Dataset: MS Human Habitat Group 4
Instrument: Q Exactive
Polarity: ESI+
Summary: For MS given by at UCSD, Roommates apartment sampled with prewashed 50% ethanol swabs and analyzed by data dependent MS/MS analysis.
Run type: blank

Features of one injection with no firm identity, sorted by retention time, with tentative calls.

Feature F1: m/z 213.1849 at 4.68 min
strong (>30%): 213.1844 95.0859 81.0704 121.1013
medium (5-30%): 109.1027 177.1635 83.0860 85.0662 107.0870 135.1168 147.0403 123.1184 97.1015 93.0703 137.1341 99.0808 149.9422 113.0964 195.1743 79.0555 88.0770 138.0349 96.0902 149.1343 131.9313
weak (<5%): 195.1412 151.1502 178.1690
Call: Likely formula C13H24O2 ([M+H]+, ion C13H25O2+). Estimated probability 0.87.
Peaks: 81.0704: C6H9+; 83.0860: C6H11+; 93.0703: C7H9+; 95.0859: C7H11+; 97.1015: C7H13+; 99.0808: C6H11O+; 113.0964: C7H13O+; 135.1168: C10H15+; 177.1635: C13H21+; 195.1743: C13H23O+; 213.1844: C13H25O2+ (precursor)

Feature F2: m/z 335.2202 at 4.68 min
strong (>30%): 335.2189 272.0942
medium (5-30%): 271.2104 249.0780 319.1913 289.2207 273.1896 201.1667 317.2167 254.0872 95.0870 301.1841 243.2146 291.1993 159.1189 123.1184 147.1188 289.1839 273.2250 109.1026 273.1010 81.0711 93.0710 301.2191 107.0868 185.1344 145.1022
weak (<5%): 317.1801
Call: No formula scored well. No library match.

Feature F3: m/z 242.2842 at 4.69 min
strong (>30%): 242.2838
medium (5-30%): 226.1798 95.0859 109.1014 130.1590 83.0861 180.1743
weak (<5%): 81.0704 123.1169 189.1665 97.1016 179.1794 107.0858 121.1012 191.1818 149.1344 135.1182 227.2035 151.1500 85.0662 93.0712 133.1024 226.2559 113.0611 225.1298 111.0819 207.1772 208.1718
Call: Best ion formula, uncertain: C16H36N+.

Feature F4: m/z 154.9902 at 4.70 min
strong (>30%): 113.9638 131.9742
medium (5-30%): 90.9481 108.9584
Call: Reads as inorganic or metal-containing ion. Estimated probability 0.80.

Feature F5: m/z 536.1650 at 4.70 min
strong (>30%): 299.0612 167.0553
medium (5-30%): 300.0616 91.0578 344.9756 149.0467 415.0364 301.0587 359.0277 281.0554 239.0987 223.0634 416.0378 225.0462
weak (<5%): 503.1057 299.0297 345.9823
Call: Reads as siloxane background ion. Estimated probability 0.95.

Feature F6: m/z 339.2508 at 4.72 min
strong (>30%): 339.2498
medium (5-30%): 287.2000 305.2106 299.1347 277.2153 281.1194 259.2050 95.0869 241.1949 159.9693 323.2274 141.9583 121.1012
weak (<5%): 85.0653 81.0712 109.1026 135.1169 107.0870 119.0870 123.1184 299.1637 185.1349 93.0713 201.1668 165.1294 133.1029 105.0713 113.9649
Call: [M+Na]+ of C18H36O4; a weak lead is 9,10-Dihydroxystearic acid, CCCCCCCCC(O)C(O)CCCCCCCC(=O)O or something close to it.

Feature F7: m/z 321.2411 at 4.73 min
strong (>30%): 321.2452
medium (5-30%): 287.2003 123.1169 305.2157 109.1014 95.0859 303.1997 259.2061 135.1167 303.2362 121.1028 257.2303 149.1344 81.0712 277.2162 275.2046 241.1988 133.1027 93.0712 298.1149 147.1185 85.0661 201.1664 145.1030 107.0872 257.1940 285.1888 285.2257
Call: By mass alone: 135.1167 C10H15+, 123.1169 C9H15+, 109.1014 C8H13+, 95.0859 C7H11+. No formula scored well. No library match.

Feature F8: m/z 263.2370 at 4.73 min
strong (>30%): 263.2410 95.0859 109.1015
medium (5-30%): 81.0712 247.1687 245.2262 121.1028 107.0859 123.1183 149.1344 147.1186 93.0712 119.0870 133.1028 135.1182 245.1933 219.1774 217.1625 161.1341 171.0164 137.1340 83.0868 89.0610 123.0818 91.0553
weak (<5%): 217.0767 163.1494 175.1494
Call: Neutral losses: H2O to 245.2262. By mass alone: 109.1015 C8H13+, 107.0859 C8H11+, 95.0859 C7H11+. No formula scored well. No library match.

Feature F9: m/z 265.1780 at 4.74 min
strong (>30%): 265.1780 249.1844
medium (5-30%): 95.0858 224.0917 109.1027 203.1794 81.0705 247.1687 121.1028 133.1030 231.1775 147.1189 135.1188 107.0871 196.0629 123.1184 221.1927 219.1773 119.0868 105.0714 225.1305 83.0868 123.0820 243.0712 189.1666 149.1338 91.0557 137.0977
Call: Composition C14H26NaO3+; not identified further. Another ion of the same compound would help confirm this.

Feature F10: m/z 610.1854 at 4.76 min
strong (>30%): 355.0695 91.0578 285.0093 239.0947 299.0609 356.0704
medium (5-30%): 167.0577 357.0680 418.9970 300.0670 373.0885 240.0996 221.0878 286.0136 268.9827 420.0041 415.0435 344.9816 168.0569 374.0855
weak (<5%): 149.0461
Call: Reads as siloxane background ion. Estimated probability 0.95.

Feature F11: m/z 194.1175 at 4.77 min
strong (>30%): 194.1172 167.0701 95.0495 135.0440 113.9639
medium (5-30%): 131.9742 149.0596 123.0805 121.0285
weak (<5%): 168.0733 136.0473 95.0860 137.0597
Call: Composition C11H16NO2+; not identified further.

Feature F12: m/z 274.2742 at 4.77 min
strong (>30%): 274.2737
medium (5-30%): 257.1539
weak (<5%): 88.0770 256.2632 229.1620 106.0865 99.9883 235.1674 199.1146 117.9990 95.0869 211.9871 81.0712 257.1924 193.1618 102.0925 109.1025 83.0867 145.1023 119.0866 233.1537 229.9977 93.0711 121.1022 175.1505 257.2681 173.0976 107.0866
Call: Best ion formula, uncertain: C16H36NO2+.

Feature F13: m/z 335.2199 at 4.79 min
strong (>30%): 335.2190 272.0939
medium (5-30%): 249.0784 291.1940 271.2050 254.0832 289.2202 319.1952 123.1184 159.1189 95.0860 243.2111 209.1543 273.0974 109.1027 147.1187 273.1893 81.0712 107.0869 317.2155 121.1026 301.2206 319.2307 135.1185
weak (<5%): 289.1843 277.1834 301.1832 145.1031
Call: Neutral losses: CH2O2 + H2O to 271.2050. By mass alone: 95.0860 C7H11+. No formula scored well. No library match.

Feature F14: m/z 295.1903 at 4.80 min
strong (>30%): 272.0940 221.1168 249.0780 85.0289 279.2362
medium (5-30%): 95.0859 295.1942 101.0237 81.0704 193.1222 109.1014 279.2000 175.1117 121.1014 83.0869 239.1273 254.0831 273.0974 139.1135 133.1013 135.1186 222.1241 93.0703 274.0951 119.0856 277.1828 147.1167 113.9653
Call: Composition C17H27O4+; not identified further. Estimated probability 0.95.
Peaks: 81.0704: C6H9+; 85.0289: C4H5O2+; 93.0703: C7H9+; 95.0859: C7H11+; 101.0237: C4H5O3+; 109.1014: C8H13+; 119.0856: C9H11+; 121.1014: C9H13+; 133.1013: C10H13+; 147.1167: C11H15+; 175.1117: C12H15O+; 193.1222: C12H17O2+; 221.1168: C13H17O3+; 239.1273: C13H19O4+; 295.1942: C17H27O4+ (precursor)

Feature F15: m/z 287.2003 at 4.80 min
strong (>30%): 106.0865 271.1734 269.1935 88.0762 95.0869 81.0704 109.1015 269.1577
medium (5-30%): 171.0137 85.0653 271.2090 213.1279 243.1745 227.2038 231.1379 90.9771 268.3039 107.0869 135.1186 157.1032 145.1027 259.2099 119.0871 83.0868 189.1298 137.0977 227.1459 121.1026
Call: Neutral losses: C4H8 to 231.1379. By mass alone: 109.1015 C8H13+, 85.0653 C5H9O+, 81.0704 C6H9+. No formula scored well. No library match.

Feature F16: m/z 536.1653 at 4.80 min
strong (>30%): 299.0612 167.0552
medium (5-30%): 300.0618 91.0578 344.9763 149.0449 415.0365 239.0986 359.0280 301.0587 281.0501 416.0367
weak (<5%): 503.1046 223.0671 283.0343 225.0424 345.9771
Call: Reads as siloxane background ion. Estimated probability 0.95.

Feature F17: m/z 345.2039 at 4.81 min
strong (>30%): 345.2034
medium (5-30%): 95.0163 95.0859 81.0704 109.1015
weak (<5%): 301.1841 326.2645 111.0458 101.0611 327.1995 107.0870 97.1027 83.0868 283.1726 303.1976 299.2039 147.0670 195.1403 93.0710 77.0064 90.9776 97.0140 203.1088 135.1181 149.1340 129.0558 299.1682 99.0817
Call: Best ion formula, uncertain: C19H30NaO4+.

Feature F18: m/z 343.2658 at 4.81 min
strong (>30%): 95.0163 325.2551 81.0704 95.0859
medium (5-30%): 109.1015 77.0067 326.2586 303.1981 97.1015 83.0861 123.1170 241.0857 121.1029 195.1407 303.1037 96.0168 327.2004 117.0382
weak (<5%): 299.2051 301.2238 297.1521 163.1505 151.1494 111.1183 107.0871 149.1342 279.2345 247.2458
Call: Likely formula C20H38O2S ([M+H]+, ion C20H39O2S+). Estimated probability 0.72.
Peaks: 77.0067: C2H5OS+; 81.0704: C6H9+; 83.0861: C6H11+; 95.0163: C2H7O2S+; 95.0859: C7H11+; 97.1015: C7H13+; 109.1015: C8H13+; 123.1170: C9H15+; 151.1494: C11H19+; 299.2051: C17H31O2S+; 325.2551: C20H37OS+
Structure candidates for C20H38O2S [M+H]+, most likely first: CCCCCC=CCC=CCCCCCCCCS(=O)CCO (in silico) 18%; something else 82%

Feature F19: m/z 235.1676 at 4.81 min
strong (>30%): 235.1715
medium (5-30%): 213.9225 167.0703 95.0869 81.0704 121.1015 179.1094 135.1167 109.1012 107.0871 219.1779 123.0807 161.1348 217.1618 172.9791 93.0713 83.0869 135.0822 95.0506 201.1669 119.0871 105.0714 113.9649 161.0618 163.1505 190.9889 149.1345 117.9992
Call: By mass alone: 135.1167 C10H15+, 123.0807 C8H11O+, 121.1015 C9H13+, 109.1012 C8H13+, 81.0704 C6H9+. No formula scored well. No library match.
